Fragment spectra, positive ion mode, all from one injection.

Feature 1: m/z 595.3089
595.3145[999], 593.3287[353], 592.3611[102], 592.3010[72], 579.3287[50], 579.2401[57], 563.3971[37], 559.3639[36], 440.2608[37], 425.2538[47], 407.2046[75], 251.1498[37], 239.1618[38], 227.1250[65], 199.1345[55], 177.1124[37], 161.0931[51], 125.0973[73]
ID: Unassigned. RT 5.2 min.

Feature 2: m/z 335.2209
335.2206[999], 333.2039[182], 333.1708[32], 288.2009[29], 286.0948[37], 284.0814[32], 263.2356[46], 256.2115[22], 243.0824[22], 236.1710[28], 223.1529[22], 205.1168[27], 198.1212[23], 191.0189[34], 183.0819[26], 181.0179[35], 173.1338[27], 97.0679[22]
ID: Best ion formula, uncertain: C20H31O4+. RT 5.2 min.

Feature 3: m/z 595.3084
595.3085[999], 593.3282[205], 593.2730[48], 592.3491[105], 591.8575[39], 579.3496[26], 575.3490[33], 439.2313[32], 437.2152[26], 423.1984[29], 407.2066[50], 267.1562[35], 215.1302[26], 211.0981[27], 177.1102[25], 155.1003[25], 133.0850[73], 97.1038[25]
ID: Best ion formula, uncertain: C30H44N4NaO7+. Another ion of the same compound would help confirm this. RT 5.2 min.

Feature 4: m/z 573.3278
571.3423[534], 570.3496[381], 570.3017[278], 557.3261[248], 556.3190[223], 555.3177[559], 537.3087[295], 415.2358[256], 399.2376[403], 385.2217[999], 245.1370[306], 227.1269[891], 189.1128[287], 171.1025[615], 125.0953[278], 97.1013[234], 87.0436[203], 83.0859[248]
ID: Best ion formula, uncertain: C30H45N4O7+. This scan alone may not settle the call. (p = 0.74). RT 5.2 min.
Peak formulas, by exact mass: 555.3177 = C30H43N4O6+; 537.3087 = C30H41N4O5+; 415.2358 = C27H31N2O2+; 245.1370 = C12H21O5+; 227.1269 = C12H19O4+; 125.0953 = C8H13O+; 97.1013 = C7H13+; 87.0436 = C4H7O2+; 83.0859 = C6H11+

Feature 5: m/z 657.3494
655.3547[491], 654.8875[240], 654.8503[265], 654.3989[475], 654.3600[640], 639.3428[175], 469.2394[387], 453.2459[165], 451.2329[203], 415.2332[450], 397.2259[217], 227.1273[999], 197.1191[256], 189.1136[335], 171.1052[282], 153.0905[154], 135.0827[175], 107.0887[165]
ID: Not annotated. RT 5.2 min.

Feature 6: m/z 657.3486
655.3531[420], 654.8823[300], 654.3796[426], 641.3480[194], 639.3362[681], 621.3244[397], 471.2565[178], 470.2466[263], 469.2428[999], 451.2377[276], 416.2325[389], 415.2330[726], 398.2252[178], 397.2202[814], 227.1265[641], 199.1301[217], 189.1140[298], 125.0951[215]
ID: Mass differences fit H2O to 639.3362. RT 5.2 min.

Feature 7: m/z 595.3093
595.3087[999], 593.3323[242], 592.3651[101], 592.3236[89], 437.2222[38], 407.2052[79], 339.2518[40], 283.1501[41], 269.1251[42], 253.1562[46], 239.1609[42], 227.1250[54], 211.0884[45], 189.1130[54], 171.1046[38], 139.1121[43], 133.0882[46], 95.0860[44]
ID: Best ion formula, uncertain: C30H44N4NaO7+. Another ion of the same compound would help confirm this. (p = 0.72). RT 5.2 min.
Peak formulas, by exact mass: 595.3087 = C30H44N4NaO7+ precursor; 437.2222 = C29H29N2O2+; 253.1562 = C16H22NaO+; 239.1609 = C12H24NaO3+; 227.1250 = C10H20NaO4+; 189.1130 = C10H13N4+; 171.1046 = C12H13N+•; 139.1121 = C9H15O+; 95.0860 = C7H11+

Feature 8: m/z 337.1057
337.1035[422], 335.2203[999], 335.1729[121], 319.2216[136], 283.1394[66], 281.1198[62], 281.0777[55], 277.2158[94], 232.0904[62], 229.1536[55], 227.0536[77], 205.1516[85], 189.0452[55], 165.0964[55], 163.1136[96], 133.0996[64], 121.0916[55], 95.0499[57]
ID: Best ion formula, uncertain: C18H18NaO5+. This scan alone may not settle the call. Much of the strong signal is not assigned to this ion. RT 5.2 min.

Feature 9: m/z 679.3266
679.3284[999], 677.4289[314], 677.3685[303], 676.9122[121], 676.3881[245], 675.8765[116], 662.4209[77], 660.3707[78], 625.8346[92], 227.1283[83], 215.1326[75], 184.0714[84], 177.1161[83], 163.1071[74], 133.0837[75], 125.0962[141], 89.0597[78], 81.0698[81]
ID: Small ions: 163.1071 C6H15N2O3+, 125.0962 C8H13O+, 89.0597 C4H9O2+, 81.0698 C6H9+. RT 5.2 min.

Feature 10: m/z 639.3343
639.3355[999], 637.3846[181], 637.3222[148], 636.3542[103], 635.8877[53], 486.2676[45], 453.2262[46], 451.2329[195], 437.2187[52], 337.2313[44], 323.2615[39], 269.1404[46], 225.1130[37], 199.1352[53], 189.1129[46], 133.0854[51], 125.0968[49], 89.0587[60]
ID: Best ion formula, uncertain: C31H52NaO12+. This scan alone may not settle the call. RT 5.2 min.

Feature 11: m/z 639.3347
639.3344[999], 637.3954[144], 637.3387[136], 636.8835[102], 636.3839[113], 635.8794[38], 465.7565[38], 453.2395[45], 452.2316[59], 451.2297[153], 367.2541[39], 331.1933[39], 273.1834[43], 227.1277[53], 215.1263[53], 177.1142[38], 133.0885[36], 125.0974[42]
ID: Best ion formula, uncertain: C31H52NaO12+. This scan alone may not settle the call. RT 5.3 min.

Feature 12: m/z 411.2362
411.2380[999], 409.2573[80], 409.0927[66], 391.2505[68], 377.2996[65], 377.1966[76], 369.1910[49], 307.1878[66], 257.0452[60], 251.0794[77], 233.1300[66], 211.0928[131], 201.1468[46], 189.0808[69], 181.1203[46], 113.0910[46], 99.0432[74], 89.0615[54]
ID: Best ion formula, uncertain: C22H35O7+. This scan alone may not settle the call. RT 5.3 min.

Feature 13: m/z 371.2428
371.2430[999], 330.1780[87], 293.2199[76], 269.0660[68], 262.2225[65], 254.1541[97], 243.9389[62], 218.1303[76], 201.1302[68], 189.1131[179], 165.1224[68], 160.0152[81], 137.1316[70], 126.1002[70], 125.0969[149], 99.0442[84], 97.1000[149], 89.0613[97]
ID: Small ions: 165.1224 C6H17N2O3+, 137.1316 C10H17+, 99.0442 C5H7O2+. RT 5.3 min.

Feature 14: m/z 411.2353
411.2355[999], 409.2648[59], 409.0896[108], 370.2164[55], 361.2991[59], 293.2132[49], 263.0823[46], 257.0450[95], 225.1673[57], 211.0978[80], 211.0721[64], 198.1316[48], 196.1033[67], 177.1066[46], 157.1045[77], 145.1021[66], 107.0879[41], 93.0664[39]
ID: Best ion formula, uncertain: C22H35O7+. This scan alone may not settle the call. RT 5.3 min.

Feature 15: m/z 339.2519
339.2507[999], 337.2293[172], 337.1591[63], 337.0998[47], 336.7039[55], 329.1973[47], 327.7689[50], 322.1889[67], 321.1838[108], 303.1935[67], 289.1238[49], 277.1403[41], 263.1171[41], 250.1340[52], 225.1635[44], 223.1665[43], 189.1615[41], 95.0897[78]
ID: The ion is C20H35O4+. This scan alone may not settle the call. RT 5.3 min.

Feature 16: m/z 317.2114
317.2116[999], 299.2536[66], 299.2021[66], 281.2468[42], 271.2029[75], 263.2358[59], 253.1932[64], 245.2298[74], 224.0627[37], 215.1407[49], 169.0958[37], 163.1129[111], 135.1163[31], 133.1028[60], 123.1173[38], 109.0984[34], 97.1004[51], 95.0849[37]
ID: The ion is C20H29O3+. RT 5.3 min.

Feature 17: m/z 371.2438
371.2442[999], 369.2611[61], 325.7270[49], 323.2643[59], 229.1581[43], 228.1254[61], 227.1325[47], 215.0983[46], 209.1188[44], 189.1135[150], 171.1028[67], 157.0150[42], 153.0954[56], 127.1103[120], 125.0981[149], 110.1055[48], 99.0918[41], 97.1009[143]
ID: Best ion formula, uncertain: C20H35O6+. This scan alone may not settle the call. RT 5.3 min.

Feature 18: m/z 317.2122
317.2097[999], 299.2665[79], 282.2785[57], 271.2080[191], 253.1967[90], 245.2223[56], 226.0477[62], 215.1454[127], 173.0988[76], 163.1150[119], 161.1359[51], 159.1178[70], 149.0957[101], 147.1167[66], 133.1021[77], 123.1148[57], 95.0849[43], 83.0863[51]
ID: The ion is C20H29O3+. This scan alone may not settle the call. RT 5.4 min.

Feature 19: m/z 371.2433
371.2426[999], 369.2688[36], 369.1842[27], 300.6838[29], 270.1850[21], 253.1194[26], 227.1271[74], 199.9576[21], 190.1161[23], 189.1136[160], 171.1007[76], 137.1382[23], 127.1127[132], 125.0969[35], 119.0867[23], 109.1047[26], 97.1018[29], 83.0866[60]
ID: Unknown. RT 5.4 min.

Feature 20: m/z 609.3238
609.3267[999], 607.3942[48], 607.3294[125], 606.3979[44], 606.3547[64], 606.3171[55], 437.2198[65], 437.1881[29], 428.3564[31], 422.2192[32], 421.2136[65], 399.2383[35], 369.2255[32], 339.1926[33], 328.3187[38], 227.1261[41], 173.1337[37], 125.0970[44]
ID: Best ion formula, uncertain: C30H50NaO11+. Another ion of the same compound would help confirm this. RT 5.4 min.

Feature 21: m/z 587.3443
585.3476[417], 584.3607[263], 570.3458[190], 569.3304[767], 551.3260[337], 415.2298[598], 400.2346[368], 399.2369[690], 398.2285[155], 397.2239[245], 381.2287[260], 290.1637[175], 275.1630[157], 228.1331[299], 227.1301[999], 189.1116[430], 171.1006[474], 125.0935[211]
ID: Best ion formula, uncertain: C30H51O11+. This scan alone may not settle the call. RT 5.4 min.

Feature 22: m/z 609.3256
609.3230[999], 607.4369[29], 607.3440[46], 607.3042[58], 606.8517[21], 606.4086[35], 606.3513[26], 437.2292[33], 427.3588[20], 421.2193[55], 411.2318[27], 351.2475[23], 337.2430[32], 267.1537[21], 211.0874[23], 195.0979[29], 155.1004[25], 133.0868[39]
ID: Best ion formula, uncertain: C30H50NaO11+. Another ion of the same compound would help confirm this. RT 5.4 min.

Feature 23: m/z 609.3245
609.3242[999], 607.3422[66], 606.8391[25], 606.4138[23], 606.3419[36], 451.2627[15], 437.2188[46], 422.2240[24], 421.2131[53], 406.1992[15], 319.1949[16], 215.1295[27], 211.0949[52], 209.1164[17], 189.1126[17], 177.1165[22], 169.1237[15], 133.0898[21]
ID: Best ion formula, uncertain: C30H50NaO11+. Another ion of the same compound would help confirm this. RT 5.4 min.

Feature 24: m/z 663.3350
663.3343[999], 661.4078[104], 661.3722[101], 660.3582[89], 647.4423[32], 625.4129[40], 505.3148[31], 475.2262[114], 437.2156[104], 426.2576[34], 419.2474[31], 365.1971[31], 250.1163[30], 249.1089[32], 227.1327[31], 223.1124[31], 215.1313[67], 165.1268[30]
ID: Best ion formula, uncertain: C33H52NaO12+. This scan alone may not settle the call. RT 5.4 min.

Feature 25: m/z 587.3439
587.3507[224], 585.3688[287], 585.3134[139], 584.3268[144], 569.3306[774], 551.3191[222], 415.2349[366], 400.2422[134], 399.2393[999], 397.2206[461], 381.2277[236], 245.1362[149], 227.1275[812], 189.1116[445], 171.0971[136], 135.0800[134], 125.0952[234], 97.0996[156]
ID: Best ion formula, uncertain: C30H51O11+. (p = 0.85). RT 5.4 min.
Peak formulas, by exact mass: 569.3306 = C30H49O10+; 551.3191 = C30H47O9+; 397.2206 = C21H33O7+; 381.2277 = C21H33O6+; 227.1275 = C12H19O4+; 189.1116 = C9H17O4+; 135.0800 = C9H11O+; 125.0952 = C8H13O+
